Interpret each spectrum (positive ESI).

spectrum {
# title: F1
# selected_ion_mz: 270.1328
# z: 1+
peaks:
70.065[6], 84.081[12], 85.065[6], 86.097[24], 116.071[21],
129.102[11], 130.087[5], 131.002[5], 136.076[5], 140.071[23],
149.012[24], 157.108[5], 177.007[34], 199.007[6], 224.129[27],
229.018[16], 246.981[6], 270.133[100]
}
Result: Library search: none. Formula: undetermined. Losses from the precursor: CH2O2 to 224.129. Low-mass fragments fit 140.071 C7H10NO2+, 136.076 C8H10NO+, 130.087 C6H12NO2+, 129.102 C6H13N2O+, 116.071 C5H10NO2+, 86.097 C5H12N+, 85.065 C5H9O+, 84.081 C5H10N+, 70.065 C4H8N+. Possible markers: 136.076 (tyrosine immonium), 86.097 (leucine or isoleucine immonium), 84.081 (lysine or pipecolate immonium). RT = 151 s

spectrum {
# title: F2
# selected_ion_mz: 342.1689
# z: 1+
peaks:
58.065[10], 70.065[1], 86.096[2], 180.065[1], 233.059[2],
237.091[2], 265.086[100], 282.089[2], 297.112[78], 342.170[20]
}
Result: The ion is C20H24NO4+. Likely class: Aporphines. RT = 193 s.
Possible structures for C20H23NO4 [M+H]+ (probability): 0.30 Magnoflorine, COc1cc2c3c(c1[O-])-c1c(ccc(OC)c1O)CC3[N+](C)(C)CC2 | 0.70 something else
Peak formulas, by exact mass: 58.065: C3H8N+ | 265.086: C17H13O3+ | 297.112: C18H17O4+ | 342.170: precursor

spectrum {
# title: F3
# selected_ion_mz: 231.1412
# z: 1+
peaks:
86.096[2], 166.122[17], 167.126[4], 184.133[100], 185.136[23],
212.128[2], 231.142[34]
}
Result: Likely formula C11H19NO4 ([M+H]+, ion C11H20NO4+). What was isolated is the M+1 isotope of that ion. RT = 152 s

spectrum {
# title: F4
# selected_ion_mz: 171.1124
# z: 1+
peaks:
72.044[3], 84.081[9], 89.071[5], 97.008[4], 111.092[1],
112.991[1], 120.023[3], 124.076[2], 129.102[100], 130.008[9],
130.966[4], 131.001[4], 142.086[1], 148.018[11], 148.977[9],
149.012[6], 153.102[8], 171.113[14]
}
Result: Likely formula C8H14N2O2 ([M+H]+, ion C8H15N2O2+). RT = 148 s.
Peak formulas, by exact mass: 84.081: C5H10N+ | 89.071: C3H9N2O+ | 129.102: C6H13N2O+ | 153.102: C8H13N2O+ | 171.113: precursor

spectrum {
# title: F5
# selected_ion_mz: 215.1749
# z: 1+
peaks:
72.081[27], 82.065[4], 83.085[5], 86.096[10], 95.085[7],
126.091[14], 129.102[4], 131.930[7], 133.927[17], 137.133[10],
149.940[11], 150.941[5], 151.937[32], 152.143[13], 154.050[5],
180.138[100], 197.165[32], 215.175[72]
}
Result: Ion formula probably C11H23N2O2+. This spectrum alone may not be enough to confirm it. RT = 157 s.
Peak formulas, by exact mass: 72.081: C4H10N+ | 82.065: C5H8N+ | 83.085: C6H11+ | 86.096: C5H12N+ | 95.085: C7H11+ | 126.091: C7H12NO+ | 129.102: C6H13N2O+ | 137.133: C10H17+ | 152.143: C10H18N+ | 180.138: C11H18NO+ | 197.165: C11H21N2O+ | 215.175: precursor

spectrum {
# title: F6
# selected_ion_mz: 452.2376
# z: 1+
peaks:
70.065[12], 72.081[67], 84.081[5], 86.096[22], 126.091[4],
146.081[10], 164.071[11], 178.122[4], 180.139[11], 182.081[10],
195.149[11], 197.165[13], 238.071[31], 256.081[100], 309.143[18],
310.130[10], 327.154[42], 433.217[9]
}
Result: Ion formula probably C22H34N3O7+. RT = 183 s.
Peak formulas, by exact mass: 70.065: C4H8N+ | 72.081: C4H10N+ | 84.081: C5H10N+ | 86.096: C5H12N+ | 126.091: C7H12NO+ | 146.081: C6H12NO3+ | 164.071: C9H10NO2+ | 178.122: C11H16NO+ | 180.139: C11H18NO+ | 182.081: C9H12NO3+ | 195.149: C11H19N2O+ | 197.165: C11H21N2O+ | 238.071: C11H12NO5+ | 256.081: C11H14NO6+ | 327.154: C15H23N2O6+

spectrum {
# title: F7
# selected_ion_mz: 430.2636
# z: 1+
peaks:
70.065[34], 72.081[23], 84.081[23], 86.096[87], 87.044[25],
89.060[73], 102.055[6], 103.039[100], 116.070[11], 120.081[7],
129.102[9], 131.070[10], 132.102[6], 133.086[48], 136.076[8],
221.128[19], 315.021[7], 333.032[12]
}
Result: The ion is C18H40NO10+. A better scan would help confirm this. RT = 184 s.
Peak formulas, by exact mass: 87.044: C4H7O2+ | 89.060: C4H9O2+ | 103.039: C4H7O3+ | 131.070: C6H11O3+ | 133.086: C6H13O3+

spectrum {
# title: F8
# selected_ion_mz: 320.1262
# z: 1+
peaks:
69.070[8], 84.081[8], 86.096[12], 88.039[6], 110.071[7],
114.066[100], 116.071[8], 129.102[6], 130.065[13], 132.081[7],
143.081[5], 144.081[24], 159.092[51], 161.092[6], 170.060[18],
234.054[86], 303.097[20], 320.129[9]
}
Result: Likely formula C12H21N3O5S ([M+H]+, ion C12H22N3O5S+). RT = 149 s.
Peak formulas, by exact mass: 69.070: C5H9+ | 84.081: C5H10N+ | 86.096: C5H12N+ | 88.039: C3H6NO2+ | 110.071: C5H8N3+ | 114.066: C4H8N3O+ | 129.102: C6H13N2O+ | 130.065: C9H8N+ | 132.081: C9H10N+ | 143.081: C6H11N2O2+ | 144.081: C10H10N+ | 159.092: C10H11N2+ | 161.092: C6H13N2O3+ | 234.054: C7H12N3O4S+ | 320.129: precursor

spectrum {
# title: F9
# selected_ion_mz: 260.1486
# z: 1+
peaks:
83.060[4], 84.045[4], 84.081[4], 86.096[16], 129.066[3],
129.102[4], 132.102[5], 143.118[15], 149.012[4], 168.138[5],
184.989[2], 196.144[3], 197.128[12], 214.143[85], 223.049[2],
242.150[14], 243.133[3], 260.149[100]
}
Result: Ion formula probably C12H22NO5+. RT = 139 s.
Peak formulas, by exact mass: 84.045: C4H6NO+ | 84.081: C5H10N+ | 86.096: C5H12N+ | 132.102: C6H14NO2+ | 168.138: C10H18NO+ | 214.143: C11H20NO3+ | 260.149: precursor

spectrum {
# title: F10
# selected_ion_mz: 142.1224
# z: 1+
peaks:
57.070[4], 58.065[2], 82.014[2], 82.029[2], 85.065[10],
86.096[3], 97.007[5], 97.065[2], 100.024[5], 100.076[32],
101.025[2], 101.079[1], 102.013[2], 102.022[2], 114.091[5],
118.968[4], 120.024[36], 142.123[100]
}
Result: Ion formula probably C8H16NO+. May be an in-source fragment. RT = 141 s.
Peak formulas, by exact mass: 57.070: C4H9+ | 58.065: C3H8N+ | 85.065: C5H9O+ | 86.096: C5H12N+ | 97.065: C6H9O+ | 100.076: C5H10NO+ | 114.091: C6H12NO+ | 142.123: precursor

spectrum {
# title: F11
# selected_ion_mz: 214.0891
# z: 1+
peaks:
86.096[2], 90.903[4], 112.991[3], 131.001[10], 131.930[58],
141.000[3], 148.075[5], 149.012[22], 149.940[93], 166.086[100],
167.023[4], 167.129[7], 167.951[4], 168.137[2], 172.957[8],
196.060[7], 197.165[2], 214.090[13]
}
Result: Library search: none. Formula: undetermined. Losses from the precursor: CH4S to 166.086. RT = 140 s

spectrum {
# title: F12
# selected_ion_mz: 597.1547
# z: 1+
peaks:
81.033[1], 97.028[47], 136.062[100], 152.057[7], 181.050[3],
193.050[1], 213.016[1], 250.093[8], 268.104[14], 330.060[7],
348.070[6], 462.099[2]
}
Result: Tentatively Nc1ncnc2c1ncn2C1OC(COP(=O)(O)OC2C(CO)OC(n3cnc4c(N)ncnc43)C2O)C(O)C1O or a related isomer (C20H25N10O10P, [M+H]+). Likely class: Purine nucleotides. RT = 127 s.
Possible structures for C20H25N10O10P [M+H]+ (probability): 0.32 Nc1ncnc2c1ncn2C1OC(COP(=O)(O)OC2C(CO)OC(n3cnc4c(N)ncnc43)C2O)C(O)C1O | 0.10 Nc1ncnc2c1ncn2C1OC(COP(=O)(O)OC2C(O)C(CO)OC2n2cnc3c(N)ncnc32)C(O)C1O | 0.04 Nc1ncnc2c1ncn2C1OC(COP(=O)(O)OCC2OC(n3cnc4c(N)ncnc43)C(O)C2O)C(O)C1O | 0.04 COC1OC(n2cnc3c(N)ncnc32)C(O)C1OP(=O)(O)OCC1OC(n2cnc3c(N)ncnc32)C(O)C1O | 0.50 something else
Peak formulas, by exact mass: 97.028: C5H5O2+ | 136.062: C5H6N5+ | 152.057: C5H6N5O+

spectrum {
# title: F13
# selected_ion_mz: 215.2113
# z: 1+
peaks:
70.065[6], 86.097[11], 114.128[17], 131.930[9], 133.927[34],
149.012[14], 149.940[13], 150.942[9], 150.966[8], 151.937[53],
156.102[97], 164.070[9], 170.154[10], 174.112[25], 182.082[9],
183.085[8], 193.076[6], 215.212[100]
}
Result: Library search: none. Formula: undetermined. Low-mass fragments fit 170.154 C10H20NO+, 114.128 C7H16N+, 86.097 C5H12N+, 70.065 C4H8N+. RT = 171 s

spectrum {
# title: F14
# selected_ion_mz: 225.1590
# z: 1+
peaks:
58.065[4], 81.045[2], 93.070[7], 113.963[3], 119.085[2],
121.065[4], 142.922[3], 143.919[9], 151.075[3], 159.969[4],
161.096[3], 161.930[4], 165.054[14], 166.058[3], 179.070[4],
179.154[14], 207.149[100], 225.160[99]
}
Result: Likely formula C12H20N2O2 ([M+H]+, ion C12H21N2O2+). RT = 206 s.
Peak formulas, by exact mass: 93.070: C7H9+ | 121.065: C8H9O+ | 179.154: C11H19N2+ | 207.149: C12H19N2O+ | 225.160: precursor

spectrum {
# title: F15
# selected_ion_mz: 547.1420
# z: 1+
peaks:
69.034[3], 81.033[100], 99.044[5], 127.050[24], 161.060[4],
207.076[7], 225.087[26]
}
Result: [M+H]+ of C20H27N4O12P; best candidate, uncertain: Cc1cn(C2CC(O)C(COP(=O)(O)OC3CC(n4cc(C)c(=O)[nH]c4=O)OC3CO)O2)c(=O)[nH]c1=O. RT = 145 s.
Peak formulas, by exact mass: 81.033: C5H5O+ | 99.044: C5H7O2+ | 127.050: C5H7N2O2+ | 207.076: C10H11N2O3+ | 225.087: C10H13N2O4+

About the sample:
Organism or sample type: Felis chaus
Instrument: Q Exactive
Method: LC-MS/MS, Q Exactive, DDA
Extract: 50% methanol
Material: feces
Dataset: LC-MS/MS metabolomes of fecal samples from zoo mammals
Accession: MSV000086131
